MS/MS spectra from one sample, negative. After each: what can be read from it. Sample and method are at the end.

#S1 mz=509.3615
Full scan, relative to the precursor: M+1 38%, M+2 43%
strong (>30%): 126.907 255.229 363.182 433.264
Tentative composition C27H54ClO6-. Another ion of the same compound would help confirm this. Much of the strong signal is not assigned to this ion. RT = 10.3 min

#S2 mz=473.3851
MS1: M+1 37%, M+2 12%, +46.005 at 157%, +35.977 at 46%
strong (>30%): 473.386 [precursor]
medium (5-30%): 219.087 [C9H15O6-] 311.294
Tentative composition C27H53O6-. Another ion of the same compound would help confirm this. Confidence 0.56. RT = 10.3 min

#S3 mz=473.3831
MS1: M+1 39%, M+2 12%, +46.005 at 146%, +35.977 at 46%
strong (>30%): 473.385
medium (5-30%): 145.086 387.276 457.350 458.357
Tentative composition C27H53O6-. This scan alone may not settle the call. RT = 10.4 min

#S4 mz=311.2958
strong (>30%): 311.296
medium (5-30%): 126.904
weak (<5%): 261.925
The ion is C20H39O2-. This scan alone may not settle the call. RT = 10.3 min

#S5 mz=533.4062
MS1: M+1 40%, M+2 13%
strong (>30%): 473.385 [C27H53O6- (C2H4O2 lost)] 474.388
medium (5-30%): 475.384
weak (<5%): 126.906
Tentative composition C29H57O8-. Another ion of the same compound would help confirm this. Confidence 0.66. RT = 10.5 min

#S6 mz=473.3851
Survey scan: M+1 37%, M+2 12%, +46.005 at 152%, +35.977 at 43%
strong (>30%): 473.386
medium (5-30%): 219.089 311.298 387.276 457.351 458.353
Tentative composition C27H53O6-. This scan alone may not settle the call. RT = 10.3 min

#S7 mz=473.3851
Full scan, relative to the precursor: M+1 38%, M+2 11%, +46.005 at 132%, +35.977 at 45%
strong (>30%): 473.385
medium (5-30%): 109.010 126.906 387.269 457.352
Tentative composition C27H53O6-. RT = 10.5 min

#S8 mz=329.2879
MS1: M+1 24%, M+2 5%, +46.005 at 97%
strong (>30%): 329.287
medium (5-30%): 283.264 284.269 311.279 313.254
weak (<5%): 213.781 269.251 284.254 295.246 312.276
Tentative composition C20H41OS-. This scan alone may not settle the call. RT = 10.3 min

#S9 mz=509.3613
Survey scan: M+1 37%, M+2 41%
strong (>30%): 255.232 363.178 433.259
Tentative composition C27H54ClO6-. Another ion of the same compound would help confirm this. RT = 10.4 min

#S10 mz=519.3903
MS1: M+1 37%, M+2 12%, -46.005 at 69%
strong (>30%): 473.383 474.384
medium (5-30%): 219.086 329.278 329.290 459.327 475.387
The ion is C28H55O8-. This scan alone may not settle the call. RT = 10.4 min

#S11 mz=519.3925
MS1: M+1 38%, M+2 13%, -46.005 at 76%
strong (>30%): 473.386 [C27H53O6- (CH2O2 lost)] 474.388
medium (5-30%): 329.286 475.380
The ion is C28H55O8-. This scan alone may not settle the call. Confidence 0.96. RT = 10.5 min

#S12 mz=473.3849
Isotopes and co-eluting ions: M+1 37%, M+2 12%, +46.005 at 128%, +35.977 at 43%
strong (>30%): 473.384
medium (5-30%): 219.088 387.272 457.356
Tentative composition C27H53O6-. This scan alone may not settle the call. RT = 10.5 min

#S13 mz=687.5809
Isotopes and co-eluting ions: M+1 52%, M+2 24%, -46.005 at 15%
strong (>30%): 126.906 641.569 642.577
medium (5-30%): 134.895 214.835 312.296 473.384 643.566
Likely inorganic or metal-containing ion. Confidence 0.80. RT = 10.2 min

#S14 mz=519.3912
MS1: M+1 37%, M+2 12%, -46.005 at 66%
strong (>30%): 473.385 [C27H53O6- (CH2O2 lost)] 474.391
medium (5-30%): 475.386
Tentative composition C28H55O8-. Confidence 0.72. RT = 10.3 min

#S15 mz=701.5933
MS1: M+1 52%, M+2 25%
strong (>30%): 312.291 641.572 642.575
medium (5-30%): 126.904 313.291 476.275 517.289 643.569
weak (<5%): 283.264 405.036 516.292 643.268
Tentative composition C41H81O8-. Another ion of the same compound would help confirm this. RT = 10.3 min

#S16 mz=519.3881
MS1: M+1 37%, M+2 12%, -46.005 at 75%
strong (>30%): 473.384 [C27H53O6- (CH2O2 lost)] 474.387
medium (5-30%): 459.326 475.384
The ion is C28H55O8-. This scan alone may not settle the call. Confidence 0.95. RT = 10.4 min

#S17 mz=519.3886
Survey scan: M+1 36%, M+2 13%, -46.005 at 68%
strong (>30%): 473.386 [C27H53O6- (CH2O2 lost)] 474.385
medium (5-30%): 126.905 475.386
The ion is C28H55O8-. This scan alone may not settle the call. Confidence 0.92. RT = 10.4 min

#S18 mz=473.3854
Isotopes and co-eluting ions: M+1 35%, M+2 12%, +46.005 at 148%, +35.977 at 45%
strong (>30%): 473.384 [precursor]
medium (5-30%): 219.087 [C9H15O6-] 311.295 [C20H39O2- (C7H14O4 lost)] 457.351
Tentative composition C27H53O6-. This scan alone may not settle the call. Confidence 0.82. RT = 10.3 min

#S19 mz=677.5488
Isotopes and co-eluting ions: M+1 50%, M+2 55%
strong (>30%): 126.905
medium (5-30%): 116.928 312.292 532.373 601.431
Likely inorganic or metal-containing ion. Confidence 0.80. RT = 10.5 min

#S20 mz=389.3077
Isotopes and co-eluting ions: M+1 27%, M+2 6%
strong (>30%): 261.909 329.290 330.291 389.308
The ion is C25H41O3-. This scan alone may not settle the call. RT = 10.3 min

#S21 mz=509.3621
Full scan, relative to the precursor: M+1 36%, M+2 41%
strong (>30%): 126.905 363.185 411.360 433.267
Tentative composition C27H54ClO6-. Another ion of the same compound would help confirm this. Much of the strong signal is not assigned to this ion. RT = 10.3 min

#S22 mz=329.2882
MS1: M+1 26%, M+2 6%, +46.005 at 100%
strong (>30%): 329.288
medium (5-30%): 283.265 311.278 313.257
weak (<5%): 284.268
Tentative composition C20H41OS-. This scan alone may not settle the call. RT = 10.3 min

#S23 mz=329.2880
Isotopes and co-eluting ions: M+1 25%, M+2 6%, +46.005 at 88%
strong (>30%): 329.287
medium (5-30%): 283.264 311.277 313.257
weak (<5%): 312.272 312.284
Tentative composition C20H41OS-. This scan alone may not settle the call. RT = 10.3 min

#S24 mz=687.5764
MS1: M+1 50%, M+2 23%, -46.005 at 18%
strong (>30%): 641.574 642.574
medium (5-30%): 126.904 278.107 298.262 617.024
Likely inorganic or metal-containing ion. Confidence 0.80. RT = 10.5 min

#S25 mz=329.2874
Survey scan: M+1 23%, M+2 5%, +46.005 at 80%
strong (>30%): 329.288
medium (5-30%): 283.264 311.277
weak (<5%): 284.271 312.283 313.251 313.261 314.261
Tentative composition C20H41OS-. This scan alone may not settle the call. RT = 10.4 min

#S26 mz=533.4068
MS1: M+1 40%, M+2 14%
strong (>30%): 473.385 [C27H53O6- (C2H4O2 lost)] 474.388
medium (5-30%): 126.906 475.386
weak (<5%): 219.084
Tentative composition C29H57O8-. Another ion of the same compound would help confirm this. Confidence 0.55. RT = 10.3 min

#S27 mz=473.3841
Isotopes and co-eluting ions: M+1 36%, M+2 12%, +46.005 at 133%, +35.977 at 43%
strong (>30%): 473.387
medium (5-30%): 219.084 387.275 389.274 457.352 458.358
Tentative composition C27H53O6-. This scan alone may not settle the call. RT = 10.4 min

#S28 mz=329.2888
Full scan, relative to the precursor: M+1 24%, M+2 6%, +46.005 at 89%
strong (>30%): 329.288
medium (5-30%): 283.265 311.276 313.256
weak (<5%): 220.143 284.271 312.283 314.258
Tentative composition C20H41OS-. This scan alone may not settle the call. RT = 10.4 min

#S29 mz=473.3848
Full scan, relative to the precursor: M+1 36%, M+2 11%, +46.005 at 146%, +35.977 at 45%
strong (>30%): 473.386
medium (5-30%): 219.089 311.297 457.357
Tentative composition C27H53O6-. This scan alone may not settle the call. RT = 10.4 min

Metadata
Organism or sample type: Asparagopsis taxiformis
Instrument: Bruker timsTOF
Sampling year: 2021
Time: Fall
Material: gametophyte thalli
This injection: fractiontype: B'
Study: Seasonal Signatures in Asparagopsis taxiformis (Rhodophyta) Holobiont: Linking Epiphytic Microbial Communities, Metabolite Profiles, and Bioactivity
Accession: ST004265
